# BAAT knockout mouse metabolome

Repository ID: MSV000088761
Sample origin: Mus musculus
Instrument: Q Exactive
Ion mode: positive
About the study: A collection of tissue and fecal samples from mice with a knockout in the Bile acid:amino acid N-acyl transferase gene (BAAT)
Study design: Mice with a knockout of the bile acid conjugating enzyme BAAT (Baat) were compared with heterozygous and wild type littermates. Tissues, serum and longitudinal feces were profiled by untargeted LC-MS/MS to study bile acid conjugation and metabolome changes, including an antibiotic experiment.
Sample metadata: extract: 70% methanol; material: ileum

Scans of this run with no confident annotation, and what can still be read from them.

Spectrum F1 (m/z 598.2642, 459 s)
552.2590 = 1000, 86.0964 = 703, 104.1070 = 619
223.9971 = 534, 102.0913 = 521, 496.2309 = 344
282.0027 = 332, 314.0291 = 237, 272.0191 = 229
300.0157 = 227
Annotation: Mass differences fit CH2O2 to 552.2590. Fragments with one fitting formula: 104.1070 C5H14NO+, 102.0913 C5H12NO+, 86.0964 C5H12N+.

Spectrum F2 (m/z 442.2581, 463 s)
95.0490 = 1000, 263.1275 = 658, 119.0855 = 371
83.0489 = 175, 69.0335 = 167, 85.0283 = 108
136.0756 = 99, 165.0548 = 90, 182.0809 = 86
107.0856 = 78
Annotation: Tentative formulas, best first: C26H36NO5+ (score 0.89, explains 92%). If C26H36NO5+: main product ions: 263.1275 C15H19O4+, 182.0809 C9H12NO3+, 165.0548 C9H9O3+, 136.0756 C8H10NO+, 119.0855 C9H11+, 107.0856 C8H11+, 95.0490 C6H7O+, 85.0283 C4H5O2+, 83.0489 C5H7O+, 69.0335 C4H5O+.

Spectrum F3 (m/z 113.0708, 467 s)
113.0708 = 1000 "C5H9N2O+ precursor", 69.0447 = 530 "C3H5N2+ loss of C2H4O", 96.0807 = 224
70.0651 = 60 "C4H8N+ loss of HNCO", 72.0807 = 18, 95.0603 = 13
Annotation: [M+H]+ of C5H8N2O, probably OCCn1ccnc1. Class: Azoles. (p = 0.75).
Possible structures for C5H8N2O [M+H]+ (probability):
OCCn1ccnc1: 0.75
not listed: 0.25

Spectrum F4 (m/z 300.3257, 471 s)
300.3257 = 1000 "C19H42NO+ precursor", 57.0700 = 229 "C4H9+", 71.0853 = 147 "C5H11+"
178.1041 = 62, 201.1490 = 55, 103.8545 = 49
134.9877 = 49, 62.0423 = 48, 85.1010 = 48 "C6H13+"
58.0438 = 45
Annotation: Ion formula probably C19H42NO+. (p = 0.72)

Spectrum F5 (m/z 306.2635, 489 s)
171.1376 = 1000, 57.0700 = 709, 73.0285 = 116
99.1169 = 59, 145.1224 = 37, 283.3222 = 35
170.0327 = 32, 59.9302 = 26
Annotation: C16H36NO4+; most likely C16H32O4 as [M+NH4]+. No structure assigned. Much of the strong signal is not assigned to this ion.

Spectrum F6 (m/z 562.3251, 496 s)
104.1068 = 1000 "C5H14NO+", 86.0963 = 244 "C5H12N+", 562.3268 = 199 "C26H54KNO7P+ precursor"
503.2525 = 179 "C23H45KO7P+ loss of C3H9N", 91.0627 = 94, 60.0807 = 70 "C3H10N+"
390.7301 = 61, 311.2439 = 58, 301.2972 = 56
102.8834 = 56
Annotation: Tentatively the lipid LPC 18:0 (C26H54NO7P, [M+K]+). (p = 0.55)

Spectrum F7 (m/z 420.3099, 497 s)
136.0756 = 1000 "C8H10NO+", 182.0809 = 708 "C9H12NO3+", 91.0656 = 323
165.0544 = 318 "C9H9O3+", 119.0493 = 238 "C8H7O+", 67.0543 = 212 "C5H7+"
123.0439 = 207 "C7H7O2+", 117.0698 = 157 "C9H9+", 95.0854 = 149 "C7H11+"
81.0698 = 139 "C6H9+"
Annotation: [M+H]+ of C25H41NO4; probably Tyr-C16:0, CCCCCCCCCCCCCCCC(=O)NC(Cc1ccc(O)cc1)C(=O)O or a near isomer. (p = 0.82).
Possible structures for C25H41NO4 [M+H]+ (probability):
Tyr-C16:0, CCCCCCCCCCCCCCCC(=O)NC(Cc1ccc(O)cc1)C(=O)O: 0.82
not listed: 0.18

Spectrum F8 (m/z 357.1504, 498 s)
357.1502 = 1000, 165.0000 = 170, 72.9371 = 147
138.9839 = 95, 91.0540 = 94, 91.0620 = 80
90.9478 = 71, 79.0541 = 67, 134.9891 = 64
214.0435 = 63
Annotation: Fragments with one fitting formula: 91.0540 C7H7+, 79.0541 C6H7+.

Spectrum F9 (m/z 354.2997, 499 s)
277.2155 = 1000 "C18H29O2+ loss of C3H11NO", 309.2419 = 463 "C19H33O3+ loss of C2H7N", 151.1115 = 214 "C10H15O+"
67.0541 = 167 "C5H7+", 81.0699 = 156 "C6H9+", 81.0337 = 132 "C5H5O+"
93.0701 = 126 "C7H9+", 203.1283 = 121, 69.0701 = 105 "C5H9+"
95.0496 = 104 "C6H7O+"
Annotation: C21H40NO3+; most likely C21H36O3 as [M+NH4]+. No structure assigned. (p = 0.73).
Possible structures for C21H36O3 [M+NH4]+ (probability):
CCCCCc1ccc(CCCCCCCCCCCC(=O)O)o1 (in silico): 0.07
propan-2-yl 9-(5-pentylfuran-2-yl)nonanoate, CCCCCc1ccc(CCCCCCCCC(=O)OC(C)C)o1: 0.07
not listed: 0.86

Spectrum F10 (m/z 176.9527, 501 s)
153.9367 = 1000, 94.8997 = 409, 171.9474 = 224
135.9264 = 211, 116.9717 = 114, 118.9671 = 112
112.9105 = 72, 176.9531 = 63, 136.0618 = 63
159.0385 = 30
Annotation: Reads as inorganic or metal-containing ion. (p = 0.80)

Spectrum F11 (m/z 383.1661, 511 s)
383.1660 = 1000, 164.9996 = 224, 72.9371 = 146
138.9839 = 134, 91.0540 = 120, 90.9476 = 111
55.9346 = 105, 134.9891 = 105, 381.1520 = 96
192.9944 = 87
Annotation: Fragments with one fitting formula: 91.0540 C7H7+.

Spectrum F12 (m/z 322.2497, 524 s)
179.1429 = 1000 "C12H19O+ loss of C6H13N3O", 123.0803 = 700 "C8H11O+ loss of C10H21N3O", 151.1115 = 548 "C10H15O+ loss of C8H17N3O"
265.1797 = 508, 322.2482 = 399 "C18H32N3O2+ precursor", 109.0647 = 196 "C7H9O+"
293.2099 = 123 "C16H27N3O2+•", 95.0855 = 107 "C7H11+", 69.0699 = 71 "C5H9+"
81.0700 = 62 "C6H9+"
Annotation: Ion formula probably C18H32N3O2+. (p = 0.50)

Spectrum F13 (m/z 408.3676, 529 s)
195.1227 = 1000 "C8H19O5+", 89.0595 = 585, 133.0856 = 264
107.0703 = 73 "C4H11O3+", 57.0700 = 65 "C4H9+", 177.1121 = 53
51.0176 = 49, 60.9001 = 47, 67.9504 = 45
Annotation: C22H50NO5+; most likely C22H46O5 as [M+NH4]+. No structure assigned. Class: Organooxygen compounds. (p = 0.84).
Possible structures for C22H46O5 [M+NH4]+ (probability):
2-[2-[2-(2-tetradecoxyethoxy)ethoxy]ethoxy]ethanol, CCCCCCCCCCCCCCOCCOCCOCCOCCO: 0.30
CCCCCCCCCCCCC(C)OCCOCCOCCOCCO (in silico): 0.03
not listed: 0.67

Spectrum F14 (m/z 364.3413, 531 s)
151.0964 = 1000 "C6H15O4+", 89.0596 = 556, 133.0858 = 108
292.8024 = 59, 349.9363 = 54, 57.0701 = 51 "C4H9+"
Annotation: Tentatively 2-[2-(2-tetradecoxyethoxy)ethoxy]ethanol, CCCCCCCCCCCCCCOCCOCCOCCO or a related isomer (C20H42O4, [M+NH4]+). Class: Organooxygen compounds. (p = 0.51).
Possible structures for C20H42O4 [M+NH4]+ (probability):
2-[2-(2-tetradecoxyethoxy)ethoxy]ethanol, CCCCCCCCCCCCCCOCCOCCOCCO: 0.51
2-[2-(2-tetradecan-2-yloxyethoxy)ethoxy]ethanol, CCCCCCCCCCCCC(C)OCCOCCOCCO: 0.05
not listed: 0.44

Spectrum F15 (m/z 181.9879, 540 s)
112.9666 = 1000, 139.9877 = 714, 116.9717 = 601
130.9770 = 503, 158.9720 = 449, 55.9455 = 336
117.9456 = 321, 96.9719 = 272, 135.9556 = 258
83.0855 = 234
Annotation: Reads as inorganic or metal-containing ion. (p = 0.80)

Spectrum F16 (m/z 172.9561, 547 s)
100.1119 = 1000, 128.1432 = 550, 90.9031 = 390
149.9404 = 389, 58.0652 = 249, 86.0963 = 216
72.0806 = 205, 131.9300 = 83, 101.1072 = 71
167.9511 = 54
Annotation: Reads as inorganic or metal-containing ion. This scan alone may not settle the call. (p = 0.78)

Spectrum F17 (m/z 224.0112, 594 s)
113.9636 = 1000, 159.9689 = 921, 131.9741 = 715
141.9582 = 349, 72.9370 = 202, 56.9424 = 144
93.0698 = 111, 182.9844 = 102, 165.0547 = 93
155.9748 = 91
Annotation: Reads as inorganic or metal-containing ion. (p = 0.80)
